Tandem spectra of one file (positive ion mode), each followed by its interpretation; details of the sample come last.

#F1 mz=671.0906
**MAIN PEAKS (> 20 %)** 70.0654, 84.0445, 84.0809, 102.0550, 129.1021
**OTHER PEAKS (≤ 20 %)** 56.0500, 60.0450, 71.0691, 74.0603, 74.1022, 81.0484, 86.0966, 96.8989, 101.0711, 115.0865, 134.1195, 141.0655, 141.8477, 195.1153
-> Ranked ion formulas (unconfirmed): C18H27N2O25+, score 0.16. Small ions: 129.1021 C6H13N2O+, 115.0865 C5H11N2O+, 102.0550 C4H8NO2+, 101.0711 C4H9N2O+, 86.0966 C5H12N+, 84.0809 C5H10N+, 84.0445 C4H6NO+, 70.0654 C4H8N+, 56.0500 C3H6N+. Commonly read as 84.0809 (lysine or pipecolate immonium), 84.0445 (glutamate or glutamine fragment), 70.0654 (proline immonium), though other structures fit. Elutes at 184 s.

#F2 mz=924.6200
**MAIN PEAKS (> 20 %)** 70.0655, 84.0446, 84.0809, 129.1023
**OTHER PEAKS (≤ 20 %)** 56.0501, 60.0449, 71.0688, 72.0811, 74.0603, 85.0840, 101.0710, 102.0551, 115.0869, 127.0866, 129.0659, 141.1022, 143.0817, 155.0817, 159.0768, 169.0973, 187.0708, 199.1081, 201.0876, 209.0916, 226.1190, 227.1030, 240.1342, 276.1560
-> Small ions: 169.0973 C8H13N2O2+, 141.1022 C7H13N2O+, 129.1023 C6H13N2O+, 115.0869 C5H11N2O+, 102.0551 C4H8NO2+, 101.0710 C4H9N2O+, 84.0809 C5H10N+, 84.0446 C4H6NO+, 70.0655 C4H8N+. Commonly read as 84.0809 (lysine or pipecolate immonium), 84.0446 (glutamate or glutamine fragment), 70.0655 (proline immonium), though other structures fit. Elutes at 182 s.

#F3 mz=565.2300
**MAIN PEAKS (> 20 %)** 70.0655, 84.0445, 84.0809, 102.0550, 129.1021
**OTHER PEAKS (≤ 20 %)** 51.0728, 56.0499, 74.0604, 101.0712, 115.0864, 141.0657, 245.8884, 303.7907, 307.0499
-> Small ions: 141.0657 C6H9N2O2+, 129.1021 C6H13N2O+, 115.0864 C5H11N2O+, 102.0550 C4H8NO2+, 101.0712 C4H9N2O+, 84.0809 C5H10N+, 84.0445 C4H6NO+, 74.0604 C3H8NO+, 70.0655 C4H8N+, 56.0499 C3H6N+. Commonly read as 84.0809 (lysine or pipecolate immonium), 84.0445 (glutamate or glutamine fragment), 70.0655 (proline immonium), though other structures fit. Elutes at 179 s.

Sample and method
Sample origin: Mus musculus
Acquired on: Q Exactive
Preparation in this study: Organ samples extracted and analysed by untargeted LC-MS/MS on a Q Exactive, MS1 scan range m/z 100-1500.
This injection: material: brain; sex: female
Study: ABX 3D Mouse Plates 22-28
Accession: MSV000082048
